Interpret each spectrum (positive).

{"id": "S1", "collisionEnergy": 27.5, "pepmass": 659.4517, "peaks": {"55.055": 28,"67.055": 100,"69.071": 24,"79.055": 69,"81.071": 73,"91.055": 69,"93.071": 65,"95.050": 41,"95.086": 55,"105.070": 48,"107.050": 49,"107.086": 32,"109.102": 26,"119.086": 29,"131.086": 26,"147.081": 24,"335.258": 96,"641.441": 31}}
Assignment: C39H63O8+; most likely C39H62O8 as [M+H]+. No structure assigned.
Peaks: m/z 641.441 C39H61O7+ (loss of H2O); m/z 335.258 C21H35O3+; m/z 147.081 C10H11O+; m/z 131.086 C10H11+; m/z 119.086 C9H11+; m/z 109.102 C8H13+; m/z 107.086 C8H11+; m/z 107.050 C7H7O+; m/z 105.070 C8H9+; m/z 95.086 C7H11+; m/z 95.050 C6H7O+; m/z 93.071 C7H9+; m/z 91.055 C7H7+; m/z 81.071 C6H9+; m/z 79.055 C6H7+; m/z 69.071 C5H9+; m/z 67.055 C5H7+; m/z 55.055 C4H7+

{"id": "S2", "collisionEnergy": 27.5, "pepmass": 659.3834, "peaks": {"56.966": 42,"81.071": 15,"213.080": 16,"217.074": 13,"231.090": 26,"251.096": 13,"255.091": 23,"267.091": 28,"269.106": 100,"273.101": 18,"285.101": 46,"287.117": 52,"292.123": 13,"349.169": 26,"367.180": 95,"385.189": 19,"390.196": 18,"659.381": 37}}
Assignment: Formula: undetermined. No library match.

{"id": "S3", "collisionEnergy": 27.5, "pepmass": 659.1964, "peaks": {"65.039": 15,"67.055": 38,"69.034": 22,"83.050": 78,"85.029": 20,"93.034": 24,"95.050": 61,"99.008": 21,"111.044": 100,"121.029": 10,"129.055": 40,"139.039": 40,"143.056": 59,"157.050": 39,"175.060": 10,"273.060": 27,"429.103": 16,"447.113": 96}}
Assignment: By mass alone: 157.050 C7H9O4+, 139.039 C7H7O3+, 129.055 C6H9O3+, 111.044 C6H7O2+, 99.008 C4H3O3+, 95.050 C6H7O+, 93.034 C6H5O+, 85.029 C4H5O2+. Formula: undetermined. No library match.

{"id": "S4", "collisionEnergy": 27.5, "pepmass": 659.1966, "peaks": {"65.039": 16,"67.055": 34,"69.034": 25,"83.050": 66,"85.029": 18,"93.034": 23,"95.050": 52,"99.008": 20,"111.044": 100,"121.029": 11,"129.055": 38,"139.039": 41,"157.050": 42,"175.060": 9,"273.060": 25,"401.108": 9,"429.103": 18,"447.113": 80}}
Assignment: By mass alone: 157.050 C7H9O4+, 139.039 C7H7O3+, 129.055 C6H9O3+, 111.044 C6H7O2+, 99.008 C4H3O3+, 95.050 C6H7O+, 93.034 C6H5O+. Formula: undetermined. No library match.

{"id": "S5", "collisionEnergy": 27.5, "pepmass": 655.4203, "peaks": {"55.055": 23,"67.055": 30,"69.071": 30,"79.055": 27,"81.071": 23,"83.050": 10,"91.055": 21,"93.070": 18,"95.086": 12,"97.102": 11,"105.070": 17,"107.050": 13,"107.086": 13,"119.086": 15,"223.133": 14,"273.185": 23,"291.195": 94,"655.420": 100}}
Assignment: By mass alone: 119.086 C9H11+, 107.086 C8H11+, 107.050 C7H7O+, 105.070 C8H9+, 97.102 C7H13+, 95.086 C7H11+, 93.070 C7H9+, 91.055 C7H7+. Formula: undetermined. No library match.

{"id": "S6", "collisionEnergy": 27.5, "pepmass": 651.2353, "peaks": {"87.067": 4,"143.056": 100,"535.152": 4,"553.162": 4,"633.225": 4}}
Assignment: Tentative formulas, best first: C25H39N4O16+, score 0.30. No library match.

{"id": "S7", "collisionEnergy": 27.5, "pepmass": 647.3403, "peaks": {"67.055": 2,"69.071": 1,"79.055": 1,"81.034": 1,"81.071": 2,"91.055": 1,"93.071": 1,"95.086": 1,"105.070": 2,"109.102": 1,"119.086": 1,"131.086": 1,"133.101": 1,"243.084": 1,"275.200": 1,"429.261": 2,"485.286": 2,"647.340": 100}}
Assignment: C33H52NaO11+; most likely C33H52O11 as [M+Na]+. No structure assigned.
Peaks: m/z 647.340 C33H52NaO11+ precursor; m/z 429.261 C24H38NaO5+; m/z 275.200 C18H27O2+; m/z 243.084 C9H16NaO6+; m/z 133.101 C10H13+; m/z 131.086 C10H11+; m/z 119.086 C9H11+; m/z 109.102 C8H13+; m/z 105.070 C8H9+; m/z 95.086 C7H11+; m/z 93.071 C7H9+; m/z 91.055 C7H7+; m/z 81.071 C6H9+; m/z 81.034 C5H5O+; m/z 79.055 C6H7+; m/z 69.071 C5H9+; m/z 67.055 C5H7+

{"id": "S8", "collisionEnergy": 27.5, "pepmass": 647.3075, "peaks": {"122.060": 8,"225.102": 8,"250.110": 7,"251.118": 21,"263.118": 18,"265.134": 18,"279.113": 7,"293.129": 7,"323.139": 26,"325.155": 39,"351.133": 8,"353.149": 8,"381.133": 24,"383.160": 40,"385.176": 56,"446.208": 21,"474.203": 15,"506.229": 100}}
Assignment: By mass alone: 122.060 C7H8NO+. Tentative formulas, best first: C35H43N4O8+, score 0.12. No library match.

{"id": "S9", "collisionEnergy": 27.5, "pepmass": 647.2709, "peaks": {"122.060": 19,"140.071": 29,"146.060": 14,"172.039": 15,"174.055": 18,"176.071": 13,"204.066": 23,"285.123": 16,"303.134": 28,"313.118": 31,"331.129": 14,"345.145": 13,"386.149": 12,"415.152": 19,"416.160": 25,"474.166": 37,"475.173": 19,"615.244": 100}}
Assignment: Mass differences fit CH4O to 615.244. By mass alone: 140.071 C7H10NO2+, 122.060 C7H8NO+. Formula: undetermined. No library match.

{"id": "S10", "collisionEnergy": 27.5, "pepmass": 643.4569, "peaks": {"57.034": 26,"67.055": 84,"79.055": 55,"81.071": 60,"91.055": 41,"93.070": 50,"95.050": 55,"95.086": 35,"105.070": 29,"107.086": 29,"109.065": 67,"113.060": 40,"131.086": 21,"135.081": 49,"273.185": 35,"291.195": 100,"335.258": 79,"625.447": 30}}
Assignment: Ion formula probably C39H63O7+.
Peaks: m/z 625.447 C39H61O6+ (loss of H2O); m/z 335.258 C21H35O3+; m/z 291.195 C18H27O3+; m/z 273.185 C18H25O2+; m/z 135.081 C9H11O+; m/z 131.086 C10H11+; m/z 113.060 C6H9O2+; m/z 109.065 C7H9O+; m/z 107.086 C8H11+; m/z 105.070 C8H9+; m/z 95.086 C7H11+; m/z 95.050 C6H7O+; m/z 93.070 C7H9+; m/z 91.055 C7H7+; m/z 81.071 C6H9+; m/z 79.055 C6H7+; m/z 67.055 C5H7+; m/z 57.034 C3H5O+

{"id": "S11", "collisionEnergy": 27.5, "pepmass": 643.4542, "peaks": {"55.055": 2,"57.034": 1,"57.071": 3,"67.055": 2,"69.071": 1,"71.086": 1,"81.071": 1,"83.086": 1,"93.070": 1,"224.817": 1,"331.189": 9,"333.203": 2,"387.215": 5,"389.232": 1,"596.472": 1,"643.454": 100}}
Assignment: Ion formula probably C37H64NaO7+.
Peaks: m/z 643.454 C37H64NaO7+ precursor; m/z 389.232 C23H33O5+; m/z 387.215 C21H32NaO5+; m/z 333.203 C18H30NaO4+; m/z 331.189 C18H28NaO4+; m/z 93.070 C7H9+; m/z 83.086 C6H11+; m/z 81.071 C6H9+; m/z 71.086 C5H11+; m/z 69.071 C5H9+; m/z 67.055 C5H7+; m/z 57.071 C4H9+; m/z 57.034 C3H5O+; m/z 55.055 C4H7+

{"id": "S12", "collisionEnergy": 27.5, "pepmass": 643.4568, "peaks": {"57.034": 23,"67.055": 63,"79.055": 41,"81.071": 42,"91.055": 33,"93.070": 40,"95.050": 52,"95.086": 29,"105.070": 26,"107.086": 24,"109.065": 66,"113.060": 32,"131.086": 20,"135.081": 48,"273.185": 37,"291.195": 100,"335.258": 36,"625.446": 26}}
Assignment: Ion formula probably C39H63O7+.
Peaks: m/z 625.446 C39H61O6+ (loss of H2O); m/z 335.258 C21H35O3+; m/z 291.195 C18H27O3+; m/z 273.185 C18H25O2+; m/z 135.081 C9H11O+; m/z 131.086 C10H11+; m/z 113.060 C6H9O2+; m/z 109.065 C7H9O+; m/z 107.086 C8H11+; m/z 105.070 C8H9+; m/z 95.086 C7H11+; m/z 95.050 C6H7O+; m/z 93.070 C7H9+; m/z 91.055 C7H7+; m/z 81.071 C6H9+; m/z 79.055 C6H7+; m/z 67.055 C5H7+; m/z 57.034 C3H5O+

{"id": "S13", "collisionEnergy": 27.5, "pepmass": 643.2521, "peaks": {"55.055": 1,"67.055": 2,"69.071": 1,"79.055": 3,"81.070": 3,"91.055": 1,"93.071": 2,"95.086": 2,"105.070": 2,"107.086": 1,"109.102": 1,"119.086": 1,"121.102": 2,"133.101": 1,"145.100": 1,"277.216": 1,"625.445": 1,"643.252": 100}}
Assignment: By mass alone: 133.101 C10H13+, 121.102 C9H13+, 119.086 C9H11+, 109.102 C8H13+, 107.086 C8H11+, 105.070 C8H9+, 81.070 C6H9+. Formula: undetermined. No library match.

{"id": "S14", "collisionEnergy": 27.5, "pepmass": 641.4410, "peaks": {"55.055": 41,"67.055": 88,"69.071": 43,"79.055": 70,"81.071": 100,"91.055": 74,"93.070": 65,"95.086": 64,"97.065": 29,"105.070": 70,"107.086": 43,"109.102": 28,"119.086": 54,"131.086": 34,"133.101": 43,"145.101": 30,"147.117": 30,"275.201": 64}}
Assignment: By mass alone: 147.117 C11H15+, 145.101 C11H13+, 133.101 C10H13+, 131.086 C10H11+, 119.086 C9H11+, 109.102 C8H13+, 107.086 C8H11+, 105.070 C8H9+, 97.065 C6H9O+, 95.086 C7H11+, 93.070 C7H9+, 91.055 C7H7+. Formula: undetermined. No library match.

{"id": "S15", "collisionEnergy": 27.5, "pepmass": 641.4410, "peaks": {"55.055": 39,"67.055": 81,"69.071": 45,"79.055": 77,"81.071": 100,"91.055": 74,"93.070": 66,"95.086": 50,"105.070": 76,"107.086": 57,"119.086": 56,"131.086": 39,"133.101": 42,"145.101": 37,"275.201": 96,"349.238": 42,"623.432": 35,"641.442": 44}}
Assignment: C39H61O7+; most likely C39H60O7 as [M+H]+. No structure assigned.
Possible structures for C39H60O7 [M+H]+ (probability): CCC=CCC1C(=O)C=CC1CCCCCCCC(=O)OCC(CO)OC(=O)CCCCCCCC1C=CC(=O)C1CC=CCC (in silico): 0.13; CCC=CCC1C(=O)C=CC1CCCCCCCC(=O)OCC(O)COC(=O)CCCCCCCC1C=CC(=O)C1CC=CCC (in silico): 0.04; not listed: 0.83
Peaks: m/z 641.442 C39H61O7+ precursor; m/z 623.432 C39H59O6+ (loss of H2O); m/z 349.238 C21H33O4+; m/z 275.201 C18H27O2+; m/z 145.101 C11H13+; m/z 133.101 C10H13+; m/z 131.086 C10H11+; m/z 119.086 C9H11+; m/z 107.086 C8H11+; m/z 105.070 C8H9+; m/z 95.086 C7H11+; m/z 93.070 C7H9+; m/z 91.055 C7H7+; m/z 81.071 C6H9+; m/z 79.055 C6H7+; m/z 69.071 C5H9+; m/z 67.055 C5H7+; m/z 55.055 C4H7+

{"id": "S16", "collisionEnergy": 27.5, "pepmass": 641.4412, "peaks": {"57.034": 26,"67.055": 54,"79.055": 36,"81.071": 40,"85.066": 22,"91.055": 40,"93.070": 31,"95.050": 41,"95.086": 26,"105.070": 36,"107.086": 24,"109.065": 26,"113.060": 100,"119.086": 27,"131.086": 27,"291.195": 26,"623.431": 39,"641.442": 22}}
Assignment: Mass differences fit H2O to 623.431. By mass alone: 131.086 C10H11+, 119.086 C9H11+, 113.060 C6H9O2+, 109.065 C7H9O+, 107.086 C8H11+, 105.070 C8H9+, 95.086 C7H11+, 95.050 C6H7O+, 93.070 C7H9+, 91.055 C7H7+. Formula: undetermined. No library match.

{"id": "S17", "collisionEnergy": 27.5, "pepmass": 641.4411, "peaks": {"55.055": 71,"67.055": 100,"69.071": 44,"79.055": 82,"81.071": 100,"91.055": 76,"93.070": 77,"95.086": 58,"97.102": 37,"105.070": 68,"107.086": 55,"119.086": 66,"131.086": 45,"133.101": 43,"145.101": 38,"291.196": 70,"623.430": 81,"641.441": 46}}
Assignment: Mass differences fit H2O to 623.430. By mass alone: 145.101 C11H13+, 133.101 C10H13+, 131.086 C10H11+, 119.086 C9H11+, 107.086 C8H11+, 105.070 C8H9+, 97.102 C7H13+, 95.086 C7H11+, 93.070 C7H9+, 91.055 C7H7+. Formula: undetermined. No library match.

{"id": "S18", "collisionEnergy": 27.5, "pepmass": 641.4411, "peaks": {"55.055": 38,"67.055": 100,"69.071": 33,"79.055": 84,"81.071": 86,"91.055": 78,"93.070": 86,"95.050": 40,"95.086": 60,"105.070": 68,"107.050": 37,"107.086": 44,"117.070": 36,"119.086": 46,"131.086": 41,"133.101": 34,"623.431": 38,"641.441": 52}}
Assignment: Mass differences fit H2O to 623.431. By mass alone: 133.101 C10H13+, 131.086 C10H11+, 119.086 C9H11+, 117.070 C9H9+, 107.086 C8H11+, 107.050 C7H7O+, 105.070 C8H9+, 95.086 C7H11+, 95.050 C6H7O+, 93.070 C7H9+. Formula: undetermined. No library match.

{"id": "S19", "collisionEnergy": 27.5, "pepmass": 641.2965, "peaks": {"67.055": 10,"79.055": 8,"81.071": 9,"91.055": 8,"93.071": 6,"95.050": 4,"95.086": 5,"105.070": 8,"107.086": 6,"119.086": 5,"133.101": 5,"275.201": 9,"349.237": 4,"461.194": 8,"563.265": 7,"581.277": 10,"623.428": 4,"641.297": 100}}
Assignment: C36H41N4O7+; most likely C36H40N4O7 as [M+H]+. No structure assigned.
Possible structures for C36H40N4O7 [M+H]+ (probability): CC(=O)OC(C)C1=C(C)c2cc3[nH]c(cc4[nH]c(cc5nc(cc1n2)C(C)=C5CCC(=O)O)c(CCC(=O)O)c4C)c(C)c3C(C)O: 0.09; CCC1c2cc3[nH]c4c(c3C)C(=O)C(O)(C(=O)OC)c4c3nc(cc4[nH]c(cc(n2)C1C)c(C(C)=O)c4C)C(C)C3CCC(=O)OC: 0.05; CC(=O)OC(C)c1c(C)c2cc3nc(cc4nc(cc5[nH]c(cc1[nH]2)c(C)c5C(C)O)C(C)=C4CCC(=O)O)C(CCC(=O)O)=C3C (in silico): 0.05; CC(O)=C1C2=NC(=Cc3[nH]c(c(CCC(=O)O)c3C)C=C3N=C(C=C4N=C1C(C(C)O)=C4C)C(C)=C3CCC(=O)O)C(C(C)O)=C2C: 0.04; not listed: 0.77
Peaks: m/z 641.297 C36H41N4O7+ precursor; m/z 581.277 C34H37N4O5+ (loss of C2H4O2); m/z 563.265 C34H35N4O4+ (loss of C2H6O3); m/z 461.194 C26H27N3O5+•; m/z 275.201 C18H27O2+; m/z 133.101 C10H13+; m/z 119.086 C9H11+; m/z 107.086 C8H11+; m/z 105.070 C8H9+; m/z 95.086 C7H11+; m/z 95.050 C6H7O+; m/z 93.071 C7H9+; m/z 91.055 C7H7+; m/z 81.071 C6H9+; m/z 79.055 C6H7+; m/z 67.055 C5H7+

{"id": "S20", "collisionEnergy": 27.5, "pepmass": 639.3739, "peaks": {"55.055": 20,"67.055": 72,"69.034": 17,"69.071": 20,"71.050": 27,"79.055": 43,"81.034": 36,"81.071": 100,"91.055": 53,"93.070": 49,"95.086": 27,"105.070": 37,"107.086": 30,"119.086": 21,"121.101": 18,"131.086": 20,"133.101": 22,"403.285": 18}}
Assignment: By mass alone: 133.101 C10H13+, 131.086 C10H11+, 121.101 C9H13+, 119.086 C9H11+, 107.086 C8H11+, 105.070 C8H9+, 95.086 C7H11+, 93.070 C7H9+. Formula: undetermined. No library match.

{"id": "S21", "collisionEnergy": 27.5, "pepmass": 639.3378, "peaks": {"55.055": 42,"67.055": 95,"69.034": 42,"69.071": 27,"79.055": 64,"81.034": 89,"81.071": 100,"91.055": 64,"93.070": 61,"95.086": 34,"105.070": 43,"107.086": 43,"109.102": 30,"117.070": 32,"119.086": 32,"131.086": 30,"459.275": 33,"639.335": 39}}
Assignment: Mass differences fit C6H12O6 to 459.275. By mass alone: 131.086 C10H11+, 119.086 C9H11+, 117.070 C9H9+, 109.102 C8H13+, 107.086 C8H11+, 105.070 C8H9+, 95.086 C7H11+, 93.070 C7H9+, 91.055 C7H7+. Formula: undetermined. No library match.

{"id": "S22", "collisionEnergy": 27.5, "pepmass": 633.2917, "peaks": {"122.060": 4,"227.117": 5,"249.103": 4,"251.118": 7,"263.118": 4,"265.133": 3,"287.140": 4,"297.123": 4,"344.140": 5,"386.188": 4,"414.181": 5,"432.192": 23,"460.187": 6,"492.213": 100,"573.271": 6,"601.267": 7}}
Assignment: C34H41N4O8+; most likely C34H40N4O8 as [M+H]+. No structure assigned. Class: Tetrapyrroles and derivatives.
Possible structures for C34H40N4O8 [M+H]+ (probability): C=CC1=C(C)C(CC2=NC(=C3c4[nH]c(CC5NC(=O)C(C)=C5CCO)c(C)c4C(=O)C3C(=O)OC)C(CCC(=O)O)C2C)NC1=O (in silico): 0.15; COC(=O)C1C(=O)c2c([nH]c(Cc3[nH]c(C=O)c(C)c3CCO)c2C)C1=C1N=C(CC2NC(=O)C(C)=C2C)C(C)C1CCC(=O)O (in silico): 0.03; not listed: 0.82
Peaks: m/z 601.267 C33H37N4O7+ (loss of CH4O); m/z 573.271 C32H37N4O6+ (loss of C2H4O2); m/z 492.213 C27H30N3O6+; m/z 460.187 C26H26N3O5+; m/z 432.192 C25H26N3O4+; m/z 414.181 C25H24N3O3+; m/z 344.140 C21H18N3O2+; m/z 287.140 C16H19N2O3+; m/z 251.118 C16H15N2O+; m/z 249.103 C16H13N2O+; m/z 227.117 C14H15N2O+; m/z 122.060 C7H8NO+

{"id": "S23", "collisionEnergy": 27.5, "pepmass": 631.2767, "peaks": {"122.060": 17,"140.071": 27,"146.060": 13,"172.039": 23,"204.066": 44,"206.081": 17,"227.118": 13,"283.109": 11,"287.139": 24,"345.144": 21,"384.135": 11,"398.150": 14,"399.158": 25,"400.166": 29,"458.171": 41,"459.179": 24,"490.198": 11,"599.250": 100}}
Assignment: [M+H]+ of C34H38N4O8; a weak lead is C=CC1=C(C)C(=Cc2[nH]c(C3c4[nH]c(CC5NC(=O)C(C)=C5CCO)c(C)c4C(=O)C3C(=O)OC)c(CCC(=O)O)c2C)NC1=O or something close to it. Class: Tetrapyrroles and derivatives.
Possible structures for C34H38N4O8 [M+H]+ (probability): C=CC1=C(C)C(=Cc2[nH]c(C3c4[nH]c(CC5NC(=O)C(C)=C5CCO)c(C)c4C(=O)C3C(=O)OC)c(CCC(=O)O)c2C)NC1=O: 0.38; C=CC1=C(C)C(c2[nH]c(C3c4[nH]c(Cc5[nH]c(C=O)c(C)c5CCO)c(C)c4C(=O)C3C(=O)OC)c(CCC(=O)O)c2C)NC1=O: 0.06; not listed: 0.56
Peaks: m/z 599.250 C33H35N4O7+ (loss of CH4O); m/z 490.198 C27H28N3O6+; m/z 459.179 C26H25N3O5+•; m/z 458.171 C26H24N3O5+; m/z 400.166 C24H22N3O3+; m/z 399.158 C24H21N3O3+•; m/z 398.150 C24H20N3O3+; m/z 384.135 C23H18N3O3+; m/z 345.144 C18H21N2O5+; m/z 287.139 C16H19N2O3+; m/z 283.109 C16H15N2O3+; m/z 227.118 C14H15N2O+; m/z 206.081 C11H12NO3+; m/z 204.066 C11H10NO3+; m/z 172.039 C10H6NO2+; m/z 146.060 C9H8NO+; m/z 140.071 C7H10NO2+; m/z 122.060 C7H8NO+

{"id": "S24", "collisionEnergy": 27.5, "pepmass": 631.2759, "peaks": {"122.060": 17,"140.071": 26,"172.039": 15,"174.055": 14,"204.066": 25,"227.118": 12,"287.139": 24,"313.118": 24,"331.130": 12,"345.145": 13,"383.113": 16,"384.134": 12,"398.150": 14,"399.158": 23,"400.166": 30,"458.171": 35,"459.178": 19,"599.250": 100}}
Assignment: [M+H]+ of C34H38N4O8; a weak lead is C=CC1=C(C)C(=Cc2[nH]c(C3c4[nH]c(CC5NC(=O)C(C)=C5CCO)c(C)c4C(=O)C3C(=O)OC)c(CCC(=O)O)c2C)NC1=O or something close to it. Class: Tetrapyrroles and derivatives.
Possible structures for C34H38N4O8 [M+H]+ (probability): C=CC1=C(C)C(=Cc2[nH]c(C3c4[nH]c(CC5NC(=O)C(C)=C5CCO)c(C)c4C(=O)C3C(=O)OC)c(CCC(=O)O)c2C)NC1=O: 0.38; C=CC1=C(C)C(c2[nH]c(C3c4[nH]c(Cc5[nH]c(C=O)c(C)c5CCO)c(C)c4C(=O)C3C(=O)OC)c(CCC(=O)O)c2C)NC1=O: 0.06; not listed: 0.56
Peaks: m/z 599.250 C33H35N4O7+ (loss of CH4O); m/z 459.178 C26H25N3O5+•; m/z 458.171 C26H24N3O5+; m/z 400.166 C24H22N3O3+; m/z 399.158 C24H21N3O3+•; m/z 398.150 C24H20N3O3+; m/z 384.134 C23H18N3O3+; m/z 383.113 C21H19O7+; m/z 345.145 C18H21N2O5+; m/z 331.130 C17H19N2O5+; m/z 313.118 C17H17N2O4+; m/z 287.139 C16H19N2O3+; m/z 227.118 C14H15N2O+; m/z 204.066 C11H10NO3+; m/z 174.055 C10H8NO2+; m/z 172.039 C10H6NO2+; m/z 140.071 C7H10NO2+; m/z 122.060 C7H8NO+

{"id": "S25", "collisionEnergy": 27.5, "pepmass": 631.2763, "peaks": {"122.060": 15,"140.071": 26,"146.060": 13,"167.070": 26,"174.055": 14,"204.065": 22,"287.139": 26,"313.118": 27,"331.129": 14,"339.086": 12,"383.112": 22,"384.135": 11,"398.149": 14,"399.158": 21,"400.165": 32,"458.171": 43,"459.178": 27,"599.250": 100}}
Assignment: [M+H]+ of C34H38N4O8; a weak lead is C=CC1=C(C)C(=Cc2[nH]c(C3c4[nH]c(CC5NC(=O)C(C)=C5CCO)c(C)c4C(=O)C3C(=O)OC)c(CCC(=O)O)c2C)NC1=O or something close to it. Class: Tetrapyrroles and derivatives.
Possible structures for C34H38N4O8 [M+H]+ (probability): C=CC1=C(C)C(=Cc2[nH]c(C3c4[nH]c(CC5NC(=O)C(C)=C5CCO)c(C)c4C(=O)C3C(=O)OC)c(CCC(=O)O)c2C)NC1=O: 0.38; C=CC1=C(C)C(c2[nH]c(C3c4[nH]c(Cc5[nH]c(C=O)c(C)c5CCO)c(C)c4C(=O)C3C(=O)OC)c(CCC(=O)O)c2C)NC1=O: 0.06; not listed: 0.56
Peaks: m/z 599.250 C33H35N4O7+ (loss of CH4O); m/z 459.178 C23H27N2O8+; m/z 458.171 C26H24N3O5+; m/z 400.165 C24H22N3O3+; m/z 399.158 C24H21N3O3+•; m/z 398.149 C21H22N2O6+•; m/z 384.135 C23H18N3O3+; m/z 331.129 C17H19N2O5+; m/z 313.118 C17H17N2O4+; m/z 287.139 C16H19N2O3+; m/z 204.065 C11H10NO3+; m/z 174.055 C10H8NO2+; m/z 167.070 C9H11O3+; m/z 146.060 C9H8NO+; m/z 140.071 C7H10NO2+; m/z 122.060 C7H8NO+

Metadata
Source given for the study: Wisteria sinensis
Acquired on: Q Exactive
Study: Reference metabolome of Wisteria sinensis, several tissues, redundant spectra removed
